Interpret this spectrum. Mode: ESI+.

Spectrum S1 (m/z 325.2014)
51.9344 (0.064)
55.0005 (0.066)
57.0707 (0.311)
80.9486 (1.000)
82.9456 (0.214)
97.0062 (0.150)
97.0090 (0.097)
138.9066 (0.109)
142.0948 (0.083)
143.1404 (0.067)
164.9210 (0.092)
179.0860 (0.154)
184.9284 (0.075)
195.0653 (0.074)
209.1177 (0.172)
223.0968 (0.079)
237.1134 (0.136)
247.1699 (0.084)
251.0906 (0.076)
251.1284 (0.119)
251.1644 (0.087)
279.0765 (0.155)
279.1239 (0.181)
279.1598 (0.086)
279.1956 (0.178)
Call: Ion formula C18H29O5+; adduct and structure open. Another ion of the same compound would help confirm this. Some main peaks are unassigned, so the spectrum may be mixed. The spectrum may be mixed. It comes off at 1.2 min. CE 27.5.

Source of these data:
Source: Homo sapiens
MS platform: Thermo Q Exactive Orbitrap
Preparation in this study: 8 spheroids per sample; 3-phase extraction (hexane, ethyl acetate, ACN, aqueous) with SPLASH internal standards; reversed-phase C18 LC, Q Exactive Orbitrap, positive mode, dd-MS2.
This injection: strain: TERT-hWA; treatment: adipogenic differentiation cocktail; method: hexane phase; reversed phase C18; positive mode; extract: hexane phase; time: day 19; material: Adipocyte spheroids
Dataset: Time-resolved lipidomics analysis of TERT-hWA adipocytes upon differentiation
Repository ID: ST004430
